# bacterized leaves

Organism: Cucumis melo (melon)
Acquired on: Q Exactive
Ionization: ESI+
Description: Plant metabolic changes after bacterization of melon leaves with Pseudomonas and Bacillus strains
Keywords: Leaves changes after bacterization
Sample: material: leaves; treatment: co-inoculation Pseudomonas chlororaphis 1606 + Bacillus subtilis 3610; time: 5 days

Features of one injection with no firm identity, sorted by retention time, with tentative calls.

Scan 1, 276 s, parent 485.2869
strong (>30%): 246.1854 [C16H24NO+] 306.2058 [C18H28NO3+]
medium (5-30%): 95.0856 [C7H11+] 109.0649 [C7H9O+] 123.0804 [C8H11O+] 139.0756 [C8H11O2+] 145.1011 [C11H13+] 187.1483 [C14H19+] 188.1432 [C13H18N+] 202.1595 [C14H20N+] 204.1756 [C14H22N+] 218.1544 [C14H20NO+] 228.1752 [C16H22N+] 270.1844 288.1958 [C18H26NO2+] 348.2172 [C20H30NO4+] 366.2288 [C20H32NO5+] 408.2384 [C22H34NO6+ (loss of C2H7NO2)]
weak (<5%): 137.0962 151.0759 176.1436 264.1951
Result: C24H41N2O8+; most likely C24H37NO8 as [M+NH4]+. No structure assigned.

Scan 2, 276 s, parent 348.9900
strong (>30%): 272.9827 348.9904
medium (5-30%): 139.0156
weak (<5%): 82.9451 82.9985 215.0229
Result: Ion formula C9H18Cl3NaO4P+; adduct and structure open.

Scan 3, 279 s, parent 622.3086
strong (>30%): 185.1328 [C14H17+] 245.1540 [C16H21O2+]
medium (5-30%): 79.0544 [C6H7+] 81.0701 [C6H9+] 91.0542 [C7H7+] 93.0700 [C7H9+] 105.0700 [C8H9+] 117.0697 [C9H9+] 129.0702 [C10H9+] 131.0858 [C10H11+] 143.0858 [C11H11+] 157.1017 [C12H13+]
weak (<5%): 84.9525 95.9571 103.0748 119.0853 127.8633 203.0216 217.1230 281.2424 305.1744
Result: Best ion formula, uncertain: C28H48NO14+. Likely class: Prenol lipids.
Chance of each structure for C28H44O14 [M+NH4]+: C=C(C(=O)OC)C1CCC2(C)C(OC3OC(CO)C(O)C(O)C3O)CCC(=C)C2C1OC1OC(CO)C(O)C(O)C1O (in silico) 7%; C=C(C(=O)OC)C1CCC2(C)C(OC3OC(CO)C(OC4OC(CO)C(O)C(O)C4O)C(O)C3O)CCC(=C)C2C1O (in silico) 3%; not listed 90%
